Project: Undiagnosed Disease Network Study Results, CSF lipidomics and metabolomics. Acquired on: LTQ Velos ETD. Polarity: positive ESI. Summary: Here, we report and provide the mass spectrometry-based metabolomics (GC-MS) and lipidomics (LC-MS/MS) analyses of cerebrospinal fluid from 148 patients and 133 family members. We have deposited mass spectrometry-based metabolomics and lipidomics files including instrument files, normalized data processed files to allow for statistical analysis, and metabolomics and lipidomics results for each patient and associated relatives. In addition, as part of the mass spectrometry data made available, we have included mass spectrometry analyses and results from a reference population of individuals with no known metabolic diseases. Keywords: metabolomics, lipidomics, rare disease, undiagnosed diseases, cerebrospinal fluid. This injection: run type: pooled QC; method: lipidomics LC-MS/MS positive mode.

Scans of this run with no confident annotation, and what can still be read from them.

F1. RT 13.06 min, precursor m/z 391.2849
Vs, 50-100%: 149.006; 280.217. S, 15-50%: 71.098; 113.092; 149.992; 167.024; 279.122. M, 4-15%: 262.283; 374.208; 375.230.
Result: Best ion formula, uncertain: C24H39O4+. A better scan would help confirm this. Much of the strong signal is not assigned to this ion.

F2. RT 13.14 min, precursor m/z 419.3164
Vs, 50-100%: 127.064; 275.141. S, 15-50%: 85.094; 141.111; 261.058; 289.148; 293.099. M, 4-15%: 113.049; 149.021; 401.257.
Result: Best ion formula, uncertain: C26H43O4+. A better scan would help confirm this. Much of the strong signal is not assigned to this ion.

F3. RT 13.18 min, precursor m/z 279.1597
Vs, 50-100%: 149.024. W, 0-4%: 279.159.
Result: Likely formula C16H22O4 ([M+H]+, ion C16H23O4+). Class: Benzene and substituted derivatives. (p = 0.90).
Fragment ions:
  279.159 C16H23O4+ precursor
  149.024 C8H5O3+ (C8H18O lost)
Chance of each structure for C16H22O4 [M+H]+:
  35% Dibutyl phthalate, CCCCOC(=O)c1ccccc1C(=O)OCCCC
  7% Octyl hydrogen phthalate, CCCCCCCCOC(=O)c1ccccc1C(=O)O
  6% Diisobutyl phthalate, CC(C)COC(=O)c1ccccc1C(=O)OCC(C)C
  52% not listed

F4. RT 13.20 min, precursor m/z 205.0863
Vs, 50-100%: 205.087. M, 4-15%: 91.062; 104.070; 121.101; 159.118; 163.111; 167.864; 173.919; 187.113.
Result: Best ion formula, uncertain: C12H13O3+. A better scan would help confirm this.

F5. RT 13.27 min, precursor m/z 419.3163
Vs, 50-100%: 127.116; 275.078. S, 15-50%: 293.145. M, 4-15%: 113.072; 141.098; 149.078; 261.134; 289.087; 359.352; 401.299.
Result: Ion formula C26H43O4+; adduct and structure open. A better scan would help confirm this. Much of the strong signal is not assigned to this ion.

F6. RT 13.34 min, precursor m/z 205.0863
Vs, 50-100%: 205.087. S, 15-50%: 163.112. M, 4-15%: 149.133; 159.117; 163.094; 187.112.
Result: Best ion formula, uncertain: C12H13O3+. A better scan would help confirm this.

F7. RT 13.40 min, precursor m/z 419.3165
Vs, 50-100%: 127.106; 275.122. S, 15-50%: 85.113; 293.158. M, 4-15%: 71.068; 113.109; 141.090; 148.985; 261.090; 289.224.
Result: Best ion formula, uncertain: C26H43O4+. A better scan would help confirm this. Much of the strong signal is not assigned to this ion.

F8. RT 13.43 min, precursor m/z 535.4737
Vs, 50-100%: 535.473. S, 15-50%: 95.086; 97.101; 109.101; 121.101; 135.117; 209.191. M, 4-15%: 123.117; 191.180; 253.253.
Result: Best ion formula, uncertain: C34H63O4+.
Fragment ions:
  535.473 C34H63O4+ precursor
  253.253 C17H33O+
  209.191 C14H25O+
  191.180 C14H23+
  135.117 C10H15+
  123.117 C9H15+
  121.101 C9H13+
  109.101 C8H13+
  97.101 C7H13+
  95.086 C7H11+

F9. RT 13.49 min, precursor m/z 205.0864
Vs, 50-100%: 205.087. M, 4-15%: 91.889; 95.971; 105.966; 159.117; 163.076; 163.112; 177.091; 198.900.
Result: Ion formula C12H13O3+; adduct and structure open. A better scan would help confirm this.

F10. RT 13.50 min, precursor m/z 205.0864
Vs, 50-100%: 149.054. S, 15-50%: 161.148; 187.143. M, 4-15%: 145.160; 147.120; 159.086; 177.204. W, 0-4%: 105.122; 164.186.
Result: Best ion formula, uncertain: C12H13O3+. A better scan would help confirm this. Much of the strong signal is not assigned to this ion.

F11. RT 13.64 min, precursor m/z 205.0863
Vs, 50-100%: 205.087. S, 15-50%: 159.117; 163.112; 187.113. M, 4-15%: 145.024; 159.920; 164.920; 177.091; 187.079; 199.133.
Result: Ion formula C12H13O3+; adduct and structure open. A better scan would help confirm this.

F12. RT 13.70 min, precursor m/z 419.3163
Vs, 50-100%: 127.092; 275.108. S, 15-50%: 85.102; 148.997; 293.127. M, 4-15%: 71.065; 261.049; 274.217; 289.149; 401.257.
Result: Best ion formula, uncertain: C26H43O4+. Much of the strong signal is not assigned to this ion.

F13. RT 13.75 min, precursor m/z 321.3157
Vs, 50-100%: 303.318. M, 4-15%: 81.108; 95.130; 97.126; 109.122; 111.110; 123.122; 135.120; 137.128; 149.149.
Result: Best ion formula, uncertain: C22H41O+. Another ion of the same compound would help confirm this. Much of the strong signal is not assigned to this ion.

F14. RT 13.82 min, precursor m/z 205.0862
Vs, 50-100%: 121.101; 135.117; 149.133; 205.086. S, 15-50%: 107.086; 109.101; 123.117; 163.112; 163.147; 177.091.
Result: Ion formula C12H13O3+; adduct and structure open.

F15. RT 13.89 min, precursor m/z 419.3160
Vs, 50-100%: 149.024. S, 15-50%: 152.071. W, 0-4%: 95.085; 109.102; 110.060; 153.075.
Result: Likely formula C26H42O4 ([M+H]+, ion C26H43O4+). Class: Benzene and substituted derivatives. (p = 0.88).
Fragment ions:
  149.024 C8H5O3+
Chance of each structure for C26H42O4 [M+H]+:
  21% Diisononyl phthalate, CC(C)CCCCCCOC(=O)c1ccccc1C(=O)OCCCCCCC(C)C
  5% Octyl decyl phthalate, CCCCCCCCCCOC(=O)c1ccccc1C(=O)OCCCCCCCC
  4% 1-O-dodecyl 2-O-(4-methylpentyl) benzene-1,2-dicarboxylate, CCCCCCCCCCCCOC(=O)c1ccccc1C(=O)OCCCC(C)C
  3% Dinonyl phthalate, CCCCCCCCCOC(=O)c1ccccc1C(=O)OCCCCCCCCC
  67% not listed

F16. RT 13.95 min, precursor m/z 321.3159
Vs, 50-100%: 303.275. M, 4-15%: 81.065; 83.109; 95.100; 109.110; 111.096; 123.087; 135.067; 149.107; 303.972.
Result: Ion formula C22H41O+; adduct and structure open. A better scan would help confirm this. Much of the strong signal is not assigned to this ion.

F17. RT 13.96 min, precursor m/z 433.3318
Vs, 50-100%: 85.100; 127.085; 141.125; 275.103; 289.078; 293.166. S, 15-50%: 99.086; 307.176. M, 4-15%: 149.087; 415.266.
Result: Best ion formula, uncertain: C27H45O4+. A better scan would help confirm this. Much of the strong signal is not assigned to this ion.

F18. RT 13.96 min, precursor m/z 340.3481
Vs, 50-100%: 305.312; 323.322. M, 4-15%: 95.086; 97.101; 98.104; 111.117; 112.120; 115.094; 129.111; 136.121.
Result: Best ion formula, uncertain: C22H44NO+. The selected precursor is its M+2 isotope peak.

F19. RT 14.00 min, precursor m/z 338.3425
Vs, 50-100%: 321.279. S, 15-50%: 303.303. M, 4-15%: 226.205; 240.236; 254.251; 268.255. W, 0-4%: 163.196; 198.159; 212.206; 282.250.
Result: Ion formula C22H44NO+; adduct and structure open. A better scan would help confirm this. Much of the strong signal is not assigned to this ion.

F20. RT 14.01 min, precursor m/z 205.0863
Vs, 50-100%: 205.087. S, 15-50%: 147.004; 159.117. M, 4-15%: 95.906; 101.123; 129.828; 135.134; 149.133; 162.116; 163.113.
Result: Best ion formula, uncertain: C12H13O3+. A better scan would help confirm this.

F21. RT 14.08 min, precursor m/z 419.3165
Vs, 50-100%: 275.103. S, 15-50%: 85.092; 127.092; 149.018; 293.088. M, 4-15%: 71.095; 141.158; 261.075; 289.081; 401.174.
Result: Best ion formula, uncertain: C26H43O4+. A better scan would help confirm this. Much of the strong signal is not assigned to this ion.

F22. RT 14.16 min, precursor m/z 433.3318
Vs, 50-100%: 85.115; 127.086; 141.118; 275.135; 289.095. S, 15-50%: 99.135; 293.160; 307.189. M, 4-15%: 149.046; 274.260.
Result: Best ion formula, uncertain: C27H45O4+. A better scan would help confirm this. Much of the strong signal is not assigned to this ion.

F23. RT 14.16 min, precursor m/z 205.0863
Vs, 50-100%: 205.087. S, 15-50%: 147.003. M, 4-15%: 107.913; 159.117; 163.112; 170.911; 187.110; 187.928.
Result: Ion formula C12H13O3+; adduct and structure open. A better scan would help confirm this.

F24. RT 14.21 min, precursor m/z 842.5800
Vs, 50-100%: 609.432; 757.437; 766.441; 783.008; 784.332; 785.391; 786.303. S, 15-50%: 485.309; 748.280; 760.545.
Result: Best ion formula, uncertain: C50H76N5O6+. Another ion of the same compound would help confirm this.

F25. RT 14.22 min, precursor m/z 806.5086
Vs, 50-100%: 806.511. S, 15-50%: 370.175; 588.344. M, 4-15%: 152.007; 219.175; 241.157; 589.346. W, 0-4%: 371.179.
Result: [M+Na]+ of C48H69N3O6; a weak lead is CC(C)Cc1cc(Cn2c(=O)n(Cc3cc(CC(C)C)c(O)c(C(C)(C)C)c3)c(=O)n(Cc3cc(CC(C)C)c(O)c(C(C)(C)C)c3)c2=O)cc(C(C)(C)C)c1O or something close to it. (p = 0.50).
Fragment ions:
  806.511 C48H69N3NaO6+ precursor
  370.175 C18H25N3NaO4+
  241.157 C15H22NaO+
  219.175 C15H23O+
  152.007 C3H3N3NaO3+
Chance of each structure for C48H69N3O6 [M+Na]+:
  30% Irganox 3114, CC(C)(C)c1cc(Cn2c(=O)n(Cc3cc(C(C)(C)C)c(O)c(C(C)(C)C)c3)c(=O)n(Cc3cc(C(C)(C)C)c(O)c(C(C)(C)C)c3)c2=O)cc(C(C)(C)C)c1O
  3% CC(C)Cc1cc(Cn2c(=O)n(Cc3cc(CC(C)C)c(O)c(C(C)(C)C)c3)c(=O)n(Cc3cc(CC(C)C)c(O)c(C(C)(C)C)c3)c2=O)cc(C(C)(C)C)c1O
  67% not listed

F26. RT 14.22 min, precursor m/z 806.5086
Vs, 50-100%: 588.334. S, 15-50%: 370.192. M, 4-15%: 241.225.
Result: Likely formula C48H69N3O6 ([M+Na]+, ion C48H69N3NaO6+). A better scan would help confirm this. (p = 0.75).
Fragment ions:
  588.334 C36H46NO6+
  370.192 C24H24N3O+
Chance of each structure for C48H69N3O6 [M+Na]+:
  30% Irganox 3114, CC(C)(C)c1cc(Cn2c(=O)n(Cc3cc(C(C)(C)C)c(O)c(C(C)(C)C)c3)c(=O)n(Cc3cc(C(C)(C)C)c(O)c(C(C)(C)C)c3)c2=O)cc(C(C)(C)C)c1O
  70% not listed

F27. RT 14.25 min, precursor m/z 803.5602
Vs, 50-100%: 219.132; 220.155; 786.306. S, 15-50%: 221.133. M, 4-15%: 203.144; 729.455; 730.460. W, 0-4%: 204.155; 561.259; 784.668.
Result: Best ion formula, uncertain: C48H73N4O6+. The selected precursor is its M+2 isotope peak.

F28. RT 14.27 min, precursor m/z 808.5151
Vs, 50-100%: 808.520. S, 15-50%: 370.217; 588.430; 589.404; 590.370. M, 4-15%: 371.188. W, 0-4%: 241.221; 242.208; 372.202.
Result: Best ion formula, uncertain: C48H69N3NaO6+. The selected precursor is its M+2 isotope peak. (p = 0.72)

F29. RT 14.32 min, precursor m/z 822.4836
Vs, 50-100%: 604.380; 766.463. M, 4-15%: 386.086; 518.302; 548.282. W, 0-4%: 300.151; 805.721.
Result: Best ion formula, uncertain: C48H69KN3O6+. Another ion of the same compound would help confirm this.

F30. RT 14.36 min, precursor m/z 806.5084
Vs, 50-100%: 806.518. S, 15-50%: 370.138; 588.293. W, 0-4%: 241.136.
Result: Best ion formula, uncertain: C48H69N3NaO6+. A better scan would help confirm this.

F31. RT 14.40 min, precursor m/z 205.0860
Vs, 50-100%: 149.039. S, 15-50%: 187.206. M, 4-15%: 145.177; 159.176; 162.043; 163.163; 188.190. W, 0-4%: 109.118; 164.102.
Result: Likely formula C12H12O3 ([M+H]+, ion C12H13O3+).

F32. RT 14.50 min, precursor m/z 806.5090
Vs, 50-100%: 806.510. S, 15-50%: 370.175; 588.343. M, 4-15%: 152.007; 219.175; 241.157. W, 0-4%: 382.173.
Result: [M+Na]+ of C48H69N3O6; a weak lead is CC(C)Cc1cc(Cn2c(=O)n(Cc3cc(CC(C)C)c(O)c(C(C)(C)C)c3)c(=O)n(Cc3cc(CC(C)C)c(O)c(C(C)(C)C)c3)c2=O)cc(C(C)(C)C)c1O or something close to it. Class: Benzene and substituted derivatives. (p = 0.51).
Fragment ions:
  806.510 C48H69N3NaO6+ precursor
  370.175 C18H25N3NaO4+
  241.157 C15H22NaO+
  219.175 C15H23O+
  152.007 C3H3N3NaO3+
Chance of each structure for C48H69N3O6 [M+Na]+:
  30% Irganox 3114, CC(C)(C)c1cc(Cn2c(=O)n(Cc3cc(C(C)(C)C)c(O)c(C(C)(C)C)c3)c(=O)n(Cc3cc(C(C)(C)C)c(O)c(C(C)(C)C)c3)c2=O)cc(C(C)(C)C)c1O
  3% CC(C)Cc1cc(Cn2c(=O)n(Cc3cc(CC(C)C)c(O)c(C(C)(C)C)c3)c(=O)n(Cc3cc(CC(C)C)c(O)c(C(C)(C)C)c3)c2=O)cc(C(C)(C)C)c1O
  67% not listed

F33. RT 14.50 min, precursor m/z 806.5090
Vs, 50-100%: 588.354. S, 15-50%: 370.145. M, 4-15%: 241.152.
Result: Likely formula C48H69N3O6 ([M+Na]+, ion C48H69N3NaO6+). Class: Benzene and substituted derivatives. A better scan would help confirm this. (p = 0.75).
Fragment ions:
  588.354 C34H49N2NaO5+•
  370.145 C24H20NO3+
  241.152 C10H22N2NaO3+
Chance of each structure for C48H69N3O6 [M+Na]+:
  30% Irganox 3114, CC(C)(C)c1cc(Cn2c(=O)n(Cc3cc(C(C)(C)C)c(O)c(C(C)(C)C)c3)c(=O)n(Cc3cc(C(C)(C)C)c(O)c(C(C)(C)C)c3)c2=O)cc(C(C)(C)C)c1O
  70% not listed

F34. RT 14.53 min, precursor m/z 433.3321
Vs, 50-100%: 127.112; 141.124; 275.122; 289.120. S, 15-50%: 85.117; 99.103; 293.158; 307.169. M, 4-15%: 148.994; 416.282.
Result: Best ion formula, uncertain: C27H45O4+. A better scan would help confirm this. Much of the strong signal is not assigned to this ion.
